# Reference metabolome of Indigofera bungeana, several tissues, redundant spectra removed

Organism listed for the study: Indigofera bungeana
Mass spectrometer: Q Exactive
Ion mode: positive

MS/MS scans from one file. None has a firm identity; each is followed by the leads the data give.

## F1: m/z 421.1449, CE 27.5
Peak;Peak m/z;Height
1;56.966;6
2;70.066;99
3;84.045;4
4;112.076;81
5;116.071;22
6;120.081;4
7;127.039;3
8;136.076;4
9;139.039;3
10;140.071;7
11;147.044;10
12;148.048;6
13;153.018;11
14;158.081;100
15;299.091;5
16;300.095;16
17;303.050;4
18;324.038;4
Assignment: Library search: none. No formula scored well. By mass alone: 158.081 C7H12NO3+, 140.071 C7H10NO2+, 116.071 C5H10NO2+, 112.076 C6H10NO+.

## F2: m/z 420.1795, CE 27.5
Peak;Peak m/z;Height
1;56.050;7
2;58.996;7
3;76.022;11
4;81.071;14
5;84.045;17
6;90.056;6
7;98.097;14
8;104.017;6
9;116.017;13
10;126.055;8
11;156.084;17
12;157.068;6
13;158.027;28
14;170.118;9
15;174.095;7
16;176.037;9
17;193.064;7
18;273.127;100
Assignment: Ion C17H30N3O7S+, likely [M+H]+ of C17H29N3O7S; structure open. Confidence 0.76.
Fragment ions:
56.050: C3H6N+
58.996: C2H3S+
76.022: C2H6NS+
81.071: C6H9+
84.045: C4H6NO+
90.056: C3H8NO2+
98.097: C6H12N+
104.017: C3H6NOS+
116.017: C4H6NOS+
126.055: C6H8NO2+
156.084: C8H14NS+
157.068: C8H13OS+
158.027: C6H8NO2S+
170.118: C9H16NO2+
174.095: C8H16NOS+
176.037: C6H10NO3S+
273.127: C12H21N2O3S+

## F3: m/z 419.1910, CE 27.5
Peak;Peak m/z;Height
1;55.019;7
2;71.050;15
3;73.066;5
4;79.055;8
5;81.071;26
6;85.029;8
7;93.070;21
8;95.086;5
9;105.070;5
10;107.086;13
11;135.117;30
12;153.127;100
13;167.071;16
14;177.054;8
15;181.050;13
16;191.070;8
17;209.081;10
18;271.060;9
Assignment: Ion C19H31O10+, likely [M+H]+ of C19H30O10; structure open. Confidence 0.77.
Fragment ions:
55.019: C3H3O+
71.050: C4H7O+
73.066: C4H9O+
79.055: C6H7+
81.071: C6H9+
85.029: C4H5O2+
93.070: C7H9+
95.086: C7H11+
105.070: C8H9+
107.086: C8H11+
135.117: C10H15+
153.127: C10H17O+
167.071: C9H11O3+
177.054: C10H9O3+
181.050: C9H9O4+
191.070: C11H11O3+
209.081: C11H13O4+
